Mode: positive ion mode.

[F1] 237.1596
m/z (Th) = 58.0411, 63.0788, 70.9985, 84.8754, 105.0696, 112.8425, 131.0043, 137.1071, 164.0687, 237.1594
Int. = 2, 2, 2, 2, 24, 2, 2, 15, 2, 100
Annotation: Best ion formula, uncertain: C13H21N2O2+. Estimated probability 0.87. Retention time: 65 s.

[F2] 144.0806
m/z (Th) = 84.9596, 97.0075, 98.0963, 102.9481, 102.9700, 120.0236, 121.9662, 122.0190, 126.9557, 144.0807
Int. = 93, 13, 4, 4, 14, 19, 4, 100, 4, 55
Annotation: Best ion formula, uncertain: C10H10N+. The call may need more than this one scan. Some main peaks are unassigned, so the spectrum may be mixed. Retention time: 53 s.

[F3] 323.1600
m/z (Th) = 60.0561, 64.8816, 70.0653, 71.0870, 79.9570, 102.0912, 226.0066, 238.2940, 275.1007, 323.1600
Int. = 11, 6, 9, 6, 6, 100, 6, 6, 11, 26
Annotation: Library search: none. Ranked ion formulas (unconfirmed): C16H23N2O5+, score 0.09. Small ions: 102.0912 C5H12NO+, 70.0653 C4H8N+. Retention time: 42 s.

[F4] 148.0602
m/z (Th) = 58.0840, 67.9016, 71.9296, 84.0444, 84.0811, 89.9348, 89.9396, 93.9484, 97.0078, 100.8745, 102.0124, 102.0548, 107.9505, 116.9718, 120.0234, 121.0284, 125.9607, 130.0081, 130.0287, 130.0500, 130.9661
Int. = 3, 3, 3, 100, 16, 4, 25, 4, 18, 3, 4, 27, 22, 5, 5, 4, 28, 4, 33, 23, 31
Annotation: Likely glutamic acid, NC(CCC(=O)O)C(=O)O (C5H9NO4, [M+H]+). Retention time: 48 s.

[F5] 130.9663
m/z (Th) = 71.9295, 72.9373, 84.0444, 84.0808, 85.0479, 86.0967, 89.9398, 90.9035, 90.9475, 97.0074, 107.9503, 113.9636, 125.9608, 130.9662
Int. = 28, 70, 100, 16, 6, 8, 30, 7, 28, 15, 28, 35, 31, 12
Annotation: Likely inorganic or metal-containing ion. Estimated probability 0.80. Retention time: 46 s.

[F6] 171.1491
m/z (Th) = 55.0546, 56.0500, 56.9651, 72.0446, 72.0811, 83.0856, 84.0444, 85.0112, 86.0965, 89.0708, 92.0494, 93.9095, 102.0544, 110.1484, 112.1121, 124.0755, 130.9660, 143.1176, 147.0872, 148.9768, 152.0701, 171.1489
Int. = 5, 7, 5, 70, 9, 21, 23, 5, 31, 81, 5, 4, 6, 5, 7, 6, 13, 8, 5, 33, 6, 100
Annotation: Ion C9H19N2O+, likely [M+H]+ of C9H18N2O; structure open. This scan alone may not settle the call. Estimated probability 0.91. Retention time: 41 s.
Ranked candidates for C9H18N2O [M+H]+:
3-Cyclohexyl-1,1-dimethylurea, CN(C)C(=O)NC1CCCCC1, p=16%
other, p=84%

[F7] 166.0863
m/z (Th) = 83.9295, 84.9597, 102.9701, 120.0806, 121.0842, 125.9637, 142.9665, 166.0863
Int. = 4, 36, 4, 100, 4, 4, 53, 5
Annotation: Tentatively Phenylalanine, NC(Cc1ccccc1)C(=O)O or a related isomer (C9H11NO2, [M+H]+). Likely class: Carboxylic acids and derivatives. Estimated probability 0.68. Retention time: 58 s.
Ranked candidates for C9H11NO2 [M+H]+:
Phenylalanine, NC(Cc1ccccc1)C(=O)O, p=43%
other, p=57%

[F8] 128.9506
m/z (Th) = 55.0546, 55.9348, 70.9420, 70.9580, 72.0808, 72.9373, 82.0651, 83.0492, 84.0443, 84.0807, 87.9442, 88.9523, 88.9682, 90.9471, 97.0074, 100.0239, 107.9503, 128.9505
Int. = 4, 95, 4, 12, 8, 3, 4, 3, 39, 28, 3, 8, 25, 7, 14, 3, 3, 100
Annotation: Likely inorganic or metal-containing ion. Estimated probability 0.80. Retention time: 48 s.

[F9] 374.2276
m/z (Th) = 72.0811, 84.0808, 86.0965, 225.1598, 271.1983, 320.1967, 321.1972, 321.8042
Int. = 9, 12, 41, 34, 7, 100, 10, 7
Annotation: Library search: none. Ranked ion formulas (unconfirmed): C17H32N3O6+, score 0.69. If right, neutral C17H31N3O6, [M+H]+. Precursor loses 3 H2O to 320.1967. Small ions: 86.0965 C5H12N+, 84.0808 C5H10N+, 72.0811 C4H10N+. Commonly read as 86.0965 (leucine or isoleucine immonium), though other structures fit. Retention time: 41 s.

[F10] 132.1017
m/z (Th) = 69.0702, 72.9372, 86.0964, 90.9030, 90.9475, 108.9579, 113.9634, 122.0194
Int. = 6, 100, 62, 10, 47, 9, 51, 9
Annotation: Ion C6H14NO2+, likely [M+H]+ of C6H13NO2; structure open. Some main peaks are unassigned, so the spectrum may be mixed. Retention time: 52 s.

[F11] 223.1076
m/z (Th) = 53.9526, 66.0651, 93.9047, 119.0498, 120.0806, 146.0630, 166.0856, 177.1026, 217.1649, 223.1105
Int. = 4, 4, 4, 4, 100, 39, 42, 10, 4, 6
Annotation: [M+H]+ of C11H14N2O3; probably Glycyl-phenylalanine, NCC(=O)NC(Cc1ccccc1)C(=O)O or a near isomer. Likely class: Carboxylic acids and derivatives. Estimated probability 0.90. Retention time: 51 s.
Ranked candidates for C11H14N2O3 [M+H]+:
Glycyl-phenylalanine, NCC(=O)NC(Cc1ccccc1)C(=O)O, p=90%
other, p=10%

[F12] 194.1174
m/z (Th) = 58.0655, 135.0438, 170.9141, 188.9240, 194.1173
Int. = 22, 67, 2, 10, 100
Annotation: Tentatively (4-carboxyphenyl)methyl-trimethylazanium, C[N+](C)(C)Cc1ccc(C(=O)O)cc1 or a related isomer (C11H16NO2, [M]+). Estimated probability 0.52. Retention time: 65 s.
Ranked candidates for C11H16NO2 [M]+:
(4-carboxyphenyl)methyl-trimethylazanium, C[N+](C)(C)Cc1ccc(C(=O)O)cc1, p=49%
(3-carboxyphenyl)methyl-trimethylazanium, C[N+](C)(C)Cc1cccc(C(=O)O)c1, p=6%
other, p=45%

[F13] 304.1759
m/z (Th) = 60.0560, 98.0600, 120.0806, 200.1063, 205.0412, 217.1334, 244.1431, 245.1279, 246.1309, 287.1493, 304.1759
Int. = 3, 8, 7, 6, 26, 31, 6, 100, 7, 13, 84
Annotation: [M+H]+ of C15H21N5O2; probably N=C(N)NCCCC1NC(=O)C(Cc2ccccc2)NC1=O or a near isomer. Likely class: Carboxylic acids and derivatives. Estimated probability 0.74. Retention time: 45 s.
Ranked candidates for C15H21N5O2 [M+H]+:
N=C(N)NCCCC1NC(=O)C(Cc2ccccc2)NC1=O, p=74%
other, p=26%

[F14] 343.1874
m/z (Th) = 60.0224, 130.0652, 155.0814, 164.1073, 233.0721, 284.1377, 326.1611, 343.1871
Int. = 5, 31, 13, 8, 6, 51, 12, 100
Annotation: Tentatively NC(N)=NCCCC1NC(=O)C(Cc2c[nH]c3ccccc23)NC1=O or a related isomer (C17H22N6O2, [M+H]+). Likely class: Indoles and derivatives. Estimated probability 0.53. Retention time: 64 s.
Ranked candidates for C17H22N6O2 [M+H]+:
NC(N)=NCCCC1NC(=O)C(Cc2c[nH]c3ccccc23)NC1=O, p=53%
other, p=47%

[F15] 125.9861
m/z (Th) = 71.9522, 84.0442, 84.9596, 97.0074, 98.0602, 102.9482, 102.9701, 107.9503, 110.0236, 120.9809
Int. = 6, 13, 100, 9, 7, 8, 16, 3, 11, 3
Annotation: Reads as calcium adduct ion (CaC3H4NO2+). Estimated probability 0.65. Retention time: 53 s.

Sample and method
Organism: Mus musculus
Mass spectrometer: Q Exactive
Preparation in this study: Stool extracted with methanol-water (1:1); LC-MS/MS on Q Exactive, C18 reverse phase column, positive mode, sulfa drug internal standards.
Latitude and longitude as deposited: 42.06 N, 87.67 W
Extract: methanol-water (1:1)
Material: stool
Treatment: BBS (control)
Method: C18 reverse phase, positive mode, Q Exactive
Strain: C57BL/6N
Sleep: sleep deprivation
Time: surgery
Title: ONR Primary - Stool
MassIVE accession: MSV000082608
